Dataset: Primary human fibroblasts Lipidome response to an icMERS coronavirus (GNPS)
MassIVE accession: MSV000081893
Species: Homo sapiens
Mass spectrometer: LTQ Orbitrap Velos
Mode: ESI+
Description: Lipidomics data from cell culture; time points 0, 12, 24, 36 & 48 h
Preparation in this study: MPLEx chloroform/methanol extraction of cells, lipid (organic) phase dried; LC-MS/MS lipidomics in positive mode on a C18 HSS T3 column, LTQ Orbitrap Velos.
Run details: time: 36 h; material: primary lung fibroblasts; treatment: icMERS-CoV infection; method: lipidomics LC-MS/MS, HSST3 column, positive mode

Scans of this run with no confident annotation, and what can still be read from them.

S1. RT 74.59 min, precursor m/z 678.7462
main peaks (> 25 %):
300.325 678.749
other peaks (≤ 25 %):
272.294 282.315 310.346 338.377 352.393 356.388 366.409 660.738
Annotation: Tentative formulas, best first: C46H96NO+, score 0.53. Under C46H96NO+: fragment formulas: 660.738 C46H94N+, 366.409 C25H52N+, 356.388 C23H50NO+, 352.393 C24H50N+, 338.377 C23H48N+, 310.346 C21H44N+, 300.325 C19H42NO+, 282.315 C19H40N+, 272.294 C17H38NO+.

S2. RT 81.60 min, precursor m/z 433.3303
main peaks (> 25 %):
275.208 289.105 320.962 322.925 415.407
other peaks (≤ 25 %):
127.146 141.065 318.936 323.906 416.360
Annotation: Tentative composition C27H45O4+. The call may need more than this one scan. Some main peaks are unassigned, so the spectrum may be mixed.

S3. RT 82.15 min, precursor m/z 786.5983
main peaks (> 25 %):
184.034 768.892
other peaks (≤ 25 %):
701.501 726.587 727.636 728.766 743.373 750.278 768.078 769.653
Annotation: Tentative composition C44H85NO8P+.

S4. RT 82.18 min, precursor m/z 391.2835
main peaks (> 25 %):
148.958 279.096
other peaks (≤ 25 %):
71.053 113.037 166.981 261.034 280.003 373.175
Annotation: Tentative composition C24H39O4+. Some main peaks are unassigned, so the spectrum may be mixed.

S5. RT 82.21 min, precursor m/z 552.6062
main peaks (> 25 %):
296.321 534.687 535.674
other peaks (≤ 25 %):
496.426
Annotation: Tentative composition C37H78NO+.

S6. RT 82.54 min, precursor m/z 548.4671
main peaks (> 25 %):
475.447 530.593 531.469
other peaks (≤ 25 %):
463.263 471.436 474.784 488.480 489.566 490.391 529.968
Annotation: Tentative composition C34H62NO4+.

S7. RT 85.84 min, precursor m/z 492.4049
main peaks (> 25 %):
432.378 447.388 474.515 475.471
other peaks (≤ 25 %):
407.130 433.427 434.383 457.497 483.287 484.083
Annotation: Tentative composition C30H54NO4+. Some main peaks are unassigned, so the spectrum may be mixed.

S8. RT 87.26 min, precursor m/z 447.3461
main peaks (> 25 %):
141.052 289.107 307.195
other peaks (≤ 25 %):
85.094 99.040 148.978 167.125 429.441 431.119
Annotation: Tentative composition C28H47O4+. This scan alone may not settle the call. Some main peaks are unassigned, so the spectrum may be mixed.

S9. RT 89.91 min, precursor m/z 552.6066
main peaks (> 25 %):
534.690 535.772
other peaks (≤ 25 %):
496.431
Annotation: Tentative composition C37H78NO+.

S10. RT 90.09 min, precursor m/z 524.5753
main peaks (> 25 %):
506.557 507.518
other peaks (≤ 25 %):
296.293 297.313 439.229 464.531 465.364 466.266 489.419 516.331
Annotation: Tentative composition C35H74NO+.
